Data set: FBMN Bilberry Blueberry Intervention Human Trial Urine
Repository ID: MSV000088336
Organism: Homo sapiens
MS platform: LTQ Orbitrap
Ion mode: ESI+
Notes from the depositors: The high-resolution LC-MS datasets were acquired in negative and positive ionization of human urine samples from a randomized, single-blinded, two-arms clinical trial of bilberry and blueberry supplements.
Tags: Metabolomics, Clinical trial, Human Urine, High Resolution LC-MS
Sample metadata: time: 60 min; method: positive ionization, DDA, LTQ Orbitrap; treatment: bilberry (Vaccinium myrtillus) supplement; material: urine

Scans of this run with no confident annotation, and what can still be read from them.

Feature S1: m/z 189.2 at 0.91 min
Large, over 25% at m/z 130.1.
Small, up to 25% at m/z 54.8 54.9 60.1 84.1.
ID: Ion formula C9H21N2O2+; adduct and structure open. This scan alone may not settle the call.

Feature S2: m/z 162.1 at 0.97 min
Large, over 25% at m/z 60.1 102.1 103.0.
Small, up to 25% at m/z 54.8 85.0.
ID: Ion formula C7H16NO3+; adduct and structure open. This scan alone may not settle the call.

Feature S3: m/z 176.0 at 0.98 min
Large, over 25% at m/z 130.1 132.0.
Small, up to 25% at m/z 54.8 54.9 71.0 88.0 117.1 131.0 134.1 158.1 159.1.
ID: Best ion formula, uncertain: C7H7KNO2+. This ion alone may not settle the call.

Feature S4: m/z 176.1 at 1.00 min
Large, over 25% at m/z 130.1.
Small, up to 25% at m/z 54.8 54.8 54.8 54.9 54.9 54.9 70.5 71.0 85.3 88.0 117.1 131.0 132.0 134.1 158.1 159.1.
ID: Ion C6H14N3O3+, likely [M+H]+ of C6H13N3O3; structure open. This scan alone may not settle the call.
Candidates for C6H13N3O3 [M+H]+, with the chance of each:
5-Guanidino-2-hydroxypentanoic acid, N=C(N)NCCCC(O)C(=O)O: 0.23
not listed: 0.77

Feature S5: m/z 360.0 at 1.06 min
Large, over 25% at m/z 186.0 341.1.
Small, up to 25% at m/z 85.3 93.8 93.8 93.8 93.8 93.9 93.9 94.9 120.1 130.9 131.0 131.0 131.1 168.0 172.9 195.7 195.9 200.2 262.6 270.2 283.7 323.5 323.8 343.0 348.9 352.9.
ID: Best ion formula, uncertain: C11H15KNO10+. This ion alone may not settle the call.

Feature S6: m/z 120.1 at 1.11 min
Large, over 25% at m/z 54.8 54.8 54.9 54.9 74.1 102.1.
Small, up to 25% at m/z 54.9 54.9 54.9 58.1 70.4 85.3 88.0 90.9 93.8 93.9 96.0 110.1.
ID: Best ion formula, uncertain: C4H10NO3+. This scan alone may not settle the call.

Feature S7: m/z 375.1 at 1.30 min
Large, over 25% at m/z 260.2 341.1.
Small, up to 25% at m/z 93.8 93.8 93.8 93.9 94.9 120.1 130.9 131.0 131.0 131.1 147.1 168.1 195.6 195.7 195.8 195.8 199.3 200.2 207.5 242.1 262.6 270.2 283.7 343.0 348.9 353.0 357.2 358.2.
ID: Best ion formula, uncertain: C12H16NaO12+. This scan alone may not settle the call.

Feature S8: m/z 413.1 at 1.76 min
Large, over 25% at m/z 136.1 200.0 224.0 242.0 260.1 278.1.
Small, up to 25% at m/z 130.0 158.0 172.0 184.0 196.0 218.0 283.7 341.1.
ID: Ion C15H21N6O6S+, likely [M+H]+ of C15H20N6O6S; structure open. This scan alone may not settle the call.
Candidates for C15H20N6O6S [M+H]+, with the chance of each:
CC(=O)NC(CSCC1OC(n2cnc3c(N)ncnc32)C(O)C1O)C(=O)O (in silico): 0.17
not listed: 0.83

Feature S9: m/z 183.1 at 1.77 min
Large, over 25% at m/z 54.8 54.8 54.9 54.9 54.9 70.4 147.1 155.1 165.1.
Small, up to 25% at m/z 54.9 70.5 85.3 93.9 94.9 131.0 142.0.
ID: Ion formula C6H7N4O3+; adduct and structure open. This scan alone may not settle the call.

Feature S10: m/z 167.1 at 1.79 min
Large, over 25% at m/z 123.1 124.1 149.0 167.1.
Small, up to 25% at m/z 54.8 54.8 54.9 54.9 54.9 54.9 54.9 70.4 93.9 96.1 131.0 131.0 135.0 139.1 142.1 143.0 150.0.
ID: Ion formula C6H7N4O2+; adduct and structure open. This scan alone may not settle the call.

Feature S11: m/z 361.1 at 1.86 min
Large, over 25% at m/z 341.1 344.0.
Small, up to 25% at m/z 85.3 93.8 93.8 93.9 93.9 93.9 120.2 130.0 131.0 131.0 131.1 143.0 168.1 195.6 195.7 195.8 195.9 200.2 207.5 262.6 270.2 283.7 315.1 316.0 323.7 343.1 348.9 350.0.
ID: Best ion formula, uncertain: C16H14ClN4O4+. This scan alone may not settle the call.

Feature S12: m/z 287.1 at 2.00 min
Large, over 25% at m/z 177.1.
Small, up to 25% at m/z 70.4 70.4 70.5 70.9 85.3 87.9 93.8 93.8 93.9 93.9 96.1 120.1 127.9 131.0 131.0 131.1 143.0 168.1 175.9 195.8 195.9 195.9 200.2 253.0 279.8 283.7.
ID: Best ion formula, uncertain: C9H21O6P2+. This scan alone may not settle the call.

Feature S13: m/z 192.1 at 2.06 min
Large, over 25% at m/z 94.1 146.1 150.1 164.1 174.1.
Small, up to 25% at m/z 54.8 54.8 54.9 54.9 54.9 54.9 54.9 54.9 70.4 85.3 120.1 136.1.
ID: Ion C10H10NO3+, likely [M+H]+ of C10H9NO3; structure open. This scan alone may not settle the call.

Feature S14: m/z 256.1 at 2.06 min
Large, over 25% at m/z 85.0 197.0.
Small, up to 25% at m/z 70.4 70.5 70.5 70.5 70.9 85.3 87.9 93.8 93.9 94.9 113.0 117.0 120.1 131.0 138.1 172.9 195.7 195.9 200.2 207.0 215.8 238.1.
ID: Best ion formula, uncertain: C12H18NO5+. This scan alone may not settle the call.

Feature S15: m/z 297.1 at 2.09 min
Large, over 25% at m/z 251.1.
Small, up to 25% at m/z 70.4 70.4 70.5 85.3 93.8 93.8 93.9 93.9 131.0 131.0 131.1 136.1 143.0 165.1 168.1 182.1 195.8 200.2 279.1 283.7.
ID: Ion C13H17N2O6+, likely [M+H]+ of C13H16N2O6; structure open. This scan alone may not settle the call.

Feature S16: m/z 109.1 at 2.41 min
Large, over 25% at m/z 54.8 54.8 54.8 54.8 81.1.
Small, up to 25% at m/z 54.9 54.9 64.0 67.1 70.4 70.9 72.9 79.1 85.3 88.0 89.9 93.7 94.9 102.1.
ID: Ion formula C7H9O+; adduct and structure open. This scan alone may not settle the call.
